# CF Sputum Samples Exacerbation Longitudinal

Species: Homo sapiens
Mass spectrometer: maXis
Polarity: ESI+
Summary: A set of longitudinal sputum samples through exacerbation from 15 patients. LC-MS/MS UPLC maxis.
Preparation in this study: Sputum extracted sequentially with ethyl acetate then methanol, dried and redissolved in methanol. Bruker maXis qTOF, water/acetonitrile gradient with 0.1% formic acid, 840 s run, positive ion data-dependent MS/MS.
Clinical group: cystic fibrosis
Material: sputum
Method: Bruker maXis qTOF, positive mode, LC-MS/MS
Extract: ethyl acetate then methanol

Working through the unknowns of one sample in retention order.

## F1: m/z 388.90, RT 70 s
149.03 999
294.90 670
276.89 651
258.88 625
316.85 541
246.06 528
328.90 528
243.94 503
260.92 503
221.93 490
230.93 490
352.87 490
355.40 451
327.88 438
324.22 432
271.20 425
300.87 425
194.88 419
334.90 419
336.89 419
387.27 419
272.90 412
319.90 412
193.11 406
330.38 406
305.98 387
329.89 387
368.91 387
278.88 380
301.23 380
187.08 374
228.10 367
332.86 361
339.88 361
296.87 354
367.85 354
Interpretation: Likely inorganic or metal-containing ion. Estimated probability 0.65.

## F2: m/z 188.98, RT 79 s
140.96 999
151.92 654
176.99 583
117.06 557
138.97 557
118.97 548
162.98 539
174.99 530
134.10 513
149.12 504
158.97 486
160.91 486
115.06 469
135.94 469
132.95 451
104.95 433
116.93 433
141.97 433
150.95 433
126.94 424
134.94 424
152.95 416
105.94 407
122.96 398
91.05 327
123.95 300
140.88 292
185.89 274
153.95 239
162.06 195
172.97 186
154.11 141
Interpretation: Likely inorganic or metal-containing ion. Estimated probability 0.65.

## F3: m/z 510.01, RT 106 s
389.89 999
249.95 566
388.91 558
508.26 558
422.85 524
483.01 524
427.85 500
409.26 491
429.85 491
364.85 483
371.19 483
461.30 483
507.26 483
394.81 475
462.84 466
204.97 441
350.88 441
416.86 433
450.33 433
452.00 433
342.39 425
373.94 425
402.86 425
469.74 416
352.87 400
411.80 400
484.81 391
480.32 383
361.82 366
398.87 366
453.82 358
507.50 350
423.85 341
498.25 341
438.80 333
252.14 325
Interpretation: Likely inorganic or metal-containing ion. Estimated probability 0.65.

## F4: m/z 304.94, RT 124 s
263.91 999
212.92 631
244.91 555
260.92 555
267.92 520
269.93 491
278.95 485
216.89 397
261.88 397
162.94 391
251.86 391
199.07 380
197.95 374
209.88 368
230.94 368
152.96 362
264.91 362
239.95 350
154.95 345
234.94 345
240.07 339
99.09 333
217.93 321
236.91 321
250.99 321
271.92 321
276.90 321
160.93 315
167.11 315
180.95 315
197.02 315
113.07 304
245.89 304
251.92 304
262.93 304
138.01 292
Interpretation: Likely inorganic or metal-containing ion. Estimated probability 0.65.

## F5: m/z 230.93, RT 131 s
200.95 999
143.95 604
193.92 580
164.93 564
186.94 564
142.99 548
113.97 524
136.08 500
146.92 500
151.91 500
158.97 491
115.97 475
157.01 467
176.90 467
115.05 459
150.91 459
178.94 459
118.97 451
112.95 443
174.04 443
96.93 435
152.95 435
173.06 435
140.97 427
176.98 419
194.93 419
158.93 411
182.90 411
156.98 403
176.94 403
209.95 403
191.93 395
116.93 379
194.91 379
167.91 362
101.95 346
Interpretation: Likely inorganic or metal-containing ion. Estimated probability 0.65.

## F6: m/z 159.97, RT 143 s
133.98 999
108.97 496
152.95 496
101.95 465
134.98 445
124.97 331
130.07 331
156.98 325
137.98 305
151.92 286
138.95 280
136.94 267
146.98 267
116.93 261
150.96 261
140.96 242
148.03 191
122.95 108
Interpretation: Likely inorganic or metal-containing ion. Estimated probability 0.65.

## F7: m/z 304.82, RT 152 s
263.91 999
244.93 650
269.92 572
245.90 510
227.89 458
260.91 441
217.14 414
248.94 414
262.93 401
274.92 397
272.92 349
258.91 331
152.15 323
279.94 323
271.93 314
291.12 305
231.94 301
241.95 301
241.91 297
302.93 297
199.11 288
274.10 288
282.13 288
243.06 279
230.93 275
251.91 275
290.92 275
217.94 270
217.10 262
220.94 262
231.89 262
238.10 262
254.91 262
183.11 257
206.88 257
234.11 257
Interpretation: Likely inorganic or metal-containing ion. Estimated probability 0.65.

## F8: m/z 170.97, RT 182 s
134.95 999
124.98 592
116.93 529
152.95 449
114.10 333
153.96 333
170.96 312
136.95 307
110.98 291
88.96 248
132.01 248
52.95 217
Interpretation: Likely inorganic or metal-containing ion. Estimated probability 0.65.

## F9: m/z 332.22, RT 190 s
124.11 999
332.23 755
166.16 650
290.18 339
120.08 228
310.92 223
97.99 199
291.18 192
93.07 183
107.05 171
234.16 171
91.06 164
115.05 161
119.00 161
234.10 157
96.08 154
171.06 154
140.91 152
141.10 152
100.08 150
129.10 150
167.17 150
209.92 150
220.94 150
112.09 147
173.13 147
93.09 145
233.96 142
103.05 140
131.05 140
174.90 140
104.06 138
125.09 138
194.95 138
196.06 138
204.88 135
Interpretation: C20H30NO3+; most likely C20H30NO3 as [M]+. No structure assigned.

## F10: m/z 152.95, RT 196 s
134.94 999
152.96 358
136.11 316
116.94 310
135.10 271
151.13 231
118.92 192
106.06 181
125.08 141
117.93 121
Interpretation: Best ion formula, uncertain: C3H6BrO2+.

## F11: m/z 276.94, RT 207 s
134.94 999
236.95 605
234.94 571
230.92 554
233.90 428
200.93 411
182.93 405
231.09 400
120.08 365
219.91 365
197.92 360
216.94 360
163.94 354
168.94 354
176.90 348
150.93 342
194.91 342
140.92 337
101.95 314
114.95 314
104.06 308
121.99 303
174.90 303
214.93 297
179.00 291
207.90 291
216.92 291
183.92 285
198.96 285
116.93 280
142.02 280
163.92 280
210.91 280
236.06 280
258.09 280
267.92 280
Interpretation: Likely inorganic or metal-containing ion. Estimated probability 0.65.

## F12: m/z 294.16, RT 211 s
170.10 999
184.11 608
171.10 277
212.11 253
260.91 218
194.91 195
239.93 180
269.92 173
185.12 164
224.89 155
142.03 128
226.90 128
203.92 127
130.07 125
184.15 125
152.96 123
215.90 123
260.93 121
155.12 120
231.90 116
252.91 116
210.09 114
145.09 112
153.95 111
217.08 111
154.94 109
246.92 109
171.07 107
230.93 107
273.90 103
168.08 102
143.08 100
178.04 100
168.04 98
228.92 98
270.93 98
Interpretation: [M+H]+ of C18H19N3O; best candidate, uncertain: ondansetron, Cc1nccn1CC1CCc2c(c3ccccc3n2C)C1=O.

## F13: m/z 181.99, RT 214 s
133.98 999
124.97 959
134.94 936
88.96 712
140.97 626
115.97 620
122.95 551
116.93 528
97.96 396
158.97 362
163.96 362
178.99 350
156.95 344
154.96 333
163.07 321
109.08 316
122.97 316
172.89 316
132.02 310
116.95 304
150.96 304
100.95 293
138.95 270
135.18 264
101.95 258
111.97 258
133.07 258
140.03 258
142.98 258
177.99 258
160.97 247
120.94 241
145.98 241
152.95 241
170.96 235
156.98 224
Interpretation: Likely inorganic or metal-containing ion. Estimated probability 0.65.

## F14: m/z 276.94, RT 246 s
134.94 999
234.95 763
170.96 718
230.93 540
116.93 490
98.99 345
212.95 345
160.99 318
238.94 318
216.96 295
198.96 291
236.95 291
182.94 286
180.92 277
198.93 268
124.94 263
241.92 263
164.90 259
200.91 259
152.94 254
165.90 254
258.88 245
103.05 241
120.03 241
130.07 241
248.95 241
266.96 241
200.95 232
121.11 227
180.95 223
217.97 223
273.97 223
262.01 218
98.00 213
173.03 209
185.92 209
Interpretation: Likely inorganic or metal-containing ion. Estimated probability 0.65.

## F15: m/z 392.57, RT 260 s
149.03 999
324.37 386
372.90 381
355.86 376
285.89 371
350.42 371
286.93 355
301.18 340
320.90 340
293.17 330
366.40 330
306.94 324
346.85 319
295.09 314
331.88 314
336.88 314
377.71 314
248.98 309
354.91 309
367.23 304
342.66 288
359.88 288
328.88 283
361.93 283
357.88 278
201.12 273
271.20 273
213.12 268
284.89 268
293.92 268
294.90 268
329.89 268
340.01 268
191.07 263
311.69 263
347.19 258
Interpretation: Likely inorganic or metal-containing ion. Estimated probability 0.65.

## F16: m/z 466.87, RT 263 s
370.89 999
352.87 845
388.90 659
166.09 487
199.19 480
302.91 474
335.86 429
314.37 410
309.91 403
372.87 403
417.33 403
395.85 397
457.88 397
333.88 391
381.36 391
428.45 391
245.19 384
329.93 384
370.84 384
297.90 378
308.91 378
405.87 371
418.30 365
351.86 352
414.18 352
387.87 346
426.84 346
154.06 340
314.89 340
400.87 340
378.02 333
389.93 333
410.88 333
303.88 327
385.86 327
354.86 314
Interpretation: Likely inorganic or metal-containing ion. Estimated probability 0.65.
